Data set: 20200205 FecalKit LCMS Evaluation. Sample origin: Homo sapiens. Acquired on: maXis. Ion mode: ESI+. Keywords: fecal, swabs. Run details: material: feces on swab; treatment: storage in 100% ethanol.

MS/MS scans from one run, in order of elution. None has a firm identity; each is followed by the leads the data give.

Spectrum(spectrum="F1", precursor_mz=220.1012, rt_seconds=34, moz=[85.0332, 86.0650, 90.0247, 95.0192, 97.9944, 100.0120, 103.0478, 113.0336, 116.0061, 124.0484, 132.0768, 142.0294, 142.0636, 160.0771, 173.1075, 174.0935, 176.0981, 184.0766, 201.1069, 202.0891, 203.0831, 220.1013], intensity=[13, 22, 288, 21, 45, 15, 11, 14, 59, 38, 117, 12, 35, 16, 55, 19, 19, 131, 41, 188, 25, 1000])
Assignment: Precursor loses H2O to 202.0891. Fragments with one fitting formula: 173.1075 C11H13N2+.

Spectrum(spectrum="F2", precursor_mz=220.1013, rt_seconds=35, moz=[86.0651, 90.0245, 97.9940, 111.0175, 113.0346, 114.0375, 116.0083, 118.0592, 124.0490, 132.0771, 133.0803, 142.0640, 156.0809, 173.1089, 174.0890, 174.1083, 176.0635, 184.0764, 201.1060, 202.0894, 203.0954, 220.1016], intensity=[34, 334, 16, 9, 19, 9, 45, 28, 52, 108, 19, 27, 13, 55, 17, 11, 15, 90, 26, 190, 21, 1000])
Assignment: Precursor loses H2O to 202.0894.

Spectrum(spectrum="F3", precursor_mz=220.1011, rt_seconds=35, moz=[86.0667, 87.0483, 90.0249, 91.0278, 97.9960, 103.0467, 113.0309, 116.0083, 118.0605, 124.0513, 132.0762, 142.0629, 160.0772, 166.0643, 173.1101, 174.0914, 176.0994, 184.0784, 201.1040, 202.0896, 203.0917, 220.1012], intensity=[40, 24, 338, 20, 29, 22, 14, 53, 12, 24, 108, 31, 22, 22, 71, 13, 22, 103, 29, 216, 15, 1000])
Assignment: Precursor loses H2O to 202.0896, 2 H2O to 184.0784.

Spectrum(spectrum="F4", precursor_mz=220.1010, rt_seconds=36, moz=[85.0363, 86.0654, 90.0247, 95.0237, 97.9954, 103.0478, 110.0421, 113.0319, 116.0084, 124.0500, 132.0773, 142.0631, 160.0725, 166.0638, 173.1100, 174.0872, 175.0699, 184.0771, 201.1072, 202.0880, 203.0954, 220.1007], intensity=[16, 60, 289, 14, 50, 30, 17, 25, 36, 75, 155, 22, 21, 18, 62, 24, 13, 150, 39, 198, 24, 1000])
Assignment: No annotation.

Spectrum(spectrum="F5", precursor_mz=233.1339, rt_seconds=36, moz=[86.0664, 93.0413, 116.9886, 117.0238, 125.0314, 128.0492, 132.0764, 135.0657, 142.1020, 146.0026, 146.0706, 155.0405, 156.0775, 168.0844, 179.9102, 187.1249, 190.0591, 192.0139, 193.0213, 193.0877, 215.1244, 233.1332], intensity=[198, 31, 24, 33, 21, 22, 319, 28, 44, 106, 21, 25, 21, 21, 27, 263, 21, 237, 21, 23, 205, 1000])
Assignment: Unassigned.

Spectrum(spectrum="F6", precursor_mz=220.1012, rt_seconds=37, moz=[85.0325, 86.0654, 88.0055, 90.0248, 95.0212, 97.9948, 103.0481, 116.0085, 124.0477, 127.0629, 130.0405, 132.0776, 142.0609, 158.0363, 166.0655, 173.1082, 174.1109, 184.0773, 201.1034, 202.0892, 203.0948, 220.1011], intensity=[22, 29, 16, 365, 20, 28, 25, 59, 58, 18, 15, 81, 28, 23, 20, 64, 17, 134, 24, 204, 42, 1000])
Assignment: Precursor loses H2O to 202.0892.

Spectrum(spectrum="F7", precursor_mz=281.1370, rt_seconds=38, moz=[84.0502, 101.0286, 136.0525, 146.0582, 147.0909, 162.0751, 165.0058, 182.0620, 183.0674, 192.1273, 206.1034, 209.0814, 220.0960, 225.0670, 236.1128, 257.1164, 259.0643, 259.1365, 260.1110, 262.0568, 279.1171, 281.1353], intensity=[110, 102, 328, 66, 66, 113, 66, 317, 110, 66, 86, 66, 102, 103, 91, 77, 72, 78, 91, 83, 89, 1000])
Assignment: Precursor loses C2H5NO2 to 206.1034. Fragments with one fitting formula: 147.0909 C9H11N2+.

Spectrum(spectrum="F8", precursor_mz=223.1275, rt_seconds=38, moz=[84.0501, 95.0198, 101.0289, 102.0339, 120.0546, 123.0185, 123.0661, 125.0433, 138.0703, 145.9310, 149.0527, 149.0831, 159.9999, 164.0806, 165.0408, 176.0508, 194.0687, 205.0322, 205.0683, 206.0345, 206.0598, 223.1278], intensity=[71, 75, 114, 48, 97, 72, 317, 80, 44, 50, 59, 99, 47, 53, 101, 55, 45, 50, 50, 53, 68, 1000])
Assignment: No confident match or formula.

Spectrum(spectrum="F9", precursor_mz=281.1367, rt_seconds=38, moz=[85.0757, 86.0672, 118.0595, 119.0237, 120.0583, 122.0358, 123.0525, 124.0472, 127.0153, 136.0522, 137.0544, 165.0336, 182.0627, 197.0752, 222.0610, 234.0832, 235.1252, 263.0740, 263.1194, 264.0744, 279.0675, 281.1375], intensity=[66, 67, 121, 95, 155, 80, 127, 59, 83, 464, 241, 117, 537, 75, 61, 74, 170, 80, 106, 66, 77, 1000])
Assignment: Precursor loses C3H9N to 222.0610. Fragments with one fitting formula: 85.0757 C4H9N2+.

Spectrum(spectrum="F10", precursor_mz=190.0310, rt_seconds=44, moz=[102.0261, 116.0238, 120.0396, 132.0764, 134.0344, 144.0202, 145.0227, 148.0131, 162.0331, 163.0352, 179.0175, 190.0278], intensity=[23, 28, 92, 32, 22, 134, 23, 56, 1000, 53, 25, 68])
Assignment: Reads as calcium adduct ion (CaC6H13NOCl+).

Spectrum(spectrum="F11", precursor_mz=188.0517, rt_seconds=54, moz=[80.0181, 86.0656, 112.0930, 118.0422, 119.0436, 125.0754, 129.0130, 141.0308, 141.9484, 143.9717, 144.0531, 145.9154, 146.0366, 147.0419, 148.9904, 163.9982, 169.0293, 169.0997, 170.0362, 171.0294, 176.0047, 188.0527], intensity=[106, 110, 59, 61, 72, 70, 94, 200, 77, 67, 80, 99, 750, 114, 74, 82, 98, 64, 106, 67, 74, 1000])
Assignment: Reads as calcium adduct ion (CaC10H12O+). A better scan would help confirm this.

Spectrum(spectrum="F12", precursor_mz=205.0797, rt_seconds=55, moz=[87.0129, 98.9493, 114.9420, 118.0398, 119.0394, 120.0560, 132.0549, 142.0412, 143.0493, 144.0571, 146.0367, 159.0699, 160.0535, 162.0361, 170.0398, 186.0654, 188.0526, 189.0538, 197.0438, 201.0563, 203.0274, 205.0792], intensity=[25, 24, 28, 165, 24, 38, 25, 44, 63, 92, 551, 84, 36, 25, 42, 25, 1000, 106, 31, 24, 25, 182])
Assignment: Precursor loses NH3 to 188.0526.

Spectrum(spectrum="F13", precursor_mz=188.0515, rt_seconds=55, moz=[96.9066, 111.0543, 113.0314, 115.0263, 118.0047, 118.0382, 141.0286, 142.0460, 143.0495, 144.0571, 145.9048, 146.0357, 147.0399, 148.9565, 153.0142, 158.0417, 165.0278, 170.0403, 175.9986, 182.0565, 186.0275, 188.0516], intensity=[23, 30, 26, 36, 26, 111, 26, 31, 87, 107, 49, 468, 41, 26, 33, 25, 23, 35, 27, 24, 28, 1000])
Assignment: Reads as calcium adduct ion (CaC10H12O+).

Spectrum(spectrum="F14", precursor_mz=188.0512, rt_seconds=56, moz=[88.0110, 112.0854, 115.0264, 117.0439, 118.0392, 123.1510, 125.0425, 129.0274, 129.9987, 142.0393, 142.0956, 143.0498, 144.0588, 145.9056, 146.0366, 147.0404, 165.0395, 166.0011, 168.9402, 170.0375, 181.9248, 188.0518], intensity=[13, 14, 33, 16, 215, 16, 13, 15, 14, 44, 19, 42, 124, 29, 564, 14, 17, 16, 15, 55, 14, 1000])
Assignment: Reads as calcium adduct ion (CaC10H12O+).

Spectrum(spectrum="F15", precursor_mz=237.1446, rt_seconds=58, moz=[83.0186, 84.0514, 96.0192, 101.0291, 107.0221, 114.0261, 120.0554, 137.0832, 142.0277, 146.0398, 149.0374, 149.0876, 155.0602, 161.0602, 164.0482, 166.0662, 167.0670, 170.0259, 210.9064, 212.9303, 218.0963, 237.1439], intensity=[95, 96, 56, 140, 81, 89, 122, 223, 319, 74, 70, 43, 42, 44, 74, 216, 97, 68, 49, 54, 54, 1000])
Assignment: Fragments with one fitting formula: 120.0554 C6H6N3+, 96.0192 C3H2N3O+.

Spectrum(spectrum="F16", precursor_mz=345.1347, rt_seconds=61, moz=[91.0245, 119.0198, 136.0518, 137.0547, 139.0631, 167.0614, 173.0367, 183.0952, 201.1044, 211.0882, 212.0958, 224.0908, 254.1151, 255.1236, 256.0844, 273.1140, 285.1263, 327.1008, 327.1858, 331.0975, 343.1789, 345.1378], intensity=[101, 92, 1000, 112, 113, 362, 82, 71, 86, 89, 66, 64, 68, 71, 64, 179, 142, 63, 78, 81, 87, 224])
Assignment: Ion formula probably C19H21O6+. A better scan would help confirm this.

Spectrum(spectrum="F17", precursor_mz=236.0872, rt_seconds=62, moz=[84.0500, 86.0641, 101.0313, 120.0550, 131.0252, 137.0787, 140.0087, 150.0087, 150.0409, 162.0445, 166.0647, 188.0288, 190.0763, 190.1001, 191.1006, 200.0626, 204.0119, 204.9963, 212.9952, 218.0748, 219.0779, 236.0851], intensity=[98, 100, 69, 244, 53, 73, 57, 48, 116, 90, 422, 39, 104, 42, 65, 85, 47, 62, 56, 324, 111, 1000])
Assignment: Precursor loses H2O to 218.0748.

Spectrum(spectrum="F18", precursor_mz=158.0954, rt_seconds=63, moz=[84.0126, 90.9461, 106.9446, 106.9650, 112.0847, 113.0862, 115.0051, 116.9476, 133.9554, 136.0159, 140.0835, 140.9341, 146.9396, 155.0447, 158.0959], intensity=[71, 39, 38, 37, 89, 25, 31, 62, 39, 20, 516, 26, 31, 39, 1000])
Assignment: Precursor loses H2O to 140.0835.

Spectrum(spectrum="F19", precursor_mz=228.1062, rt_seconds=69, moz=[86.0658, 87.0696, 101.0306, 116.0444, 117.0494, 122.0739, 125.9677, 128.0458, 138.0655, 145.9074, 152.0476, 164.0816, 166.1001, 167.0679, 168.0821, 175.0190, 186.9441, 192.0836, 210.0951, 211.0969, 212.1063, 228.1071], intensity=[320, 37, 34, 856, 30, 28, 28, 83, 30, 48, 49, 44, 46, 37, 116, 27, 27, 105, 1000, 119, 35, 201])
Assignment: Precursor loses H2O to 210.0951, 2 H2O to 192.0836.

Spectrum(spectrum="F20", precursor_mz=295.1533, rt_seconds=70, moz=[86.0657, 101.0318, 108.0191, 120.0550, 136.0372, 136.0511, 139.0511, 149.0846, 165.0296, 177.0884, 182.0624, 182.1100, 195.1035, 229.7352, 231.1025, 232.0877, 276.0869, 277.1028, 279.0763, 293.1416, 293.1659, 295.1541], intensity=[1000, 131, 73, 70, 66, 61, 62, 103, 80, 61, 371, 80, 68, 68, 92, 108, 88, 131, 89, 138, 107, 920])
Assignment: Fragments with one fitting formula: 120.0550 C6H6N3+, 108.0191 C4H2N3O+.

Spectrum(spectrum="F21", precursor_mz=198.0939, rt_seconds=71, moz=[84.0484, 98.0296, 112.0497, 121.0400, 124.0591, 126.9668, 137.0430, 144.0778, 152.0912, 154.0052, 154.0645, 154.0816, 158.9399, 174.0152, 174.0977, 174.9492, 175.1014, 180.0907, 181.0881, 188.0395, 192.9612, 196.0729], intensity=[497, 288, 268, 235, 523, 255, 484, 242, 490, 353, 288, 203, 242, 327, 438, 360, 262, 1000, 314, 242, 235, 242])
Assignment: No annotation.

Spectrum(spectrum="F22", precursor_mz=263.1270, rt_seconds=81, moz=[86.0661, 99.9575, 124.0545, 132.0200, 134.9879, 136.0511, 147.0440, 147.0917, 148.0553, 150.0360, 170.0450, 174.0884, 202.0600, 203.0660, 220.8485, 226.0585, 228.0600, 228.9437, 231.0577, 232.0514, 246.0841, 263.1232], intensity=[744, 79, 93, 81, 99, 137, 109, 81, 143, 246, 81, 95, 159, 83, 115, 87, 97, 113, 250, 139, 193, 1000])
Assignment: Fragments with one fitting formula: 147.0917 C9H11N2+.
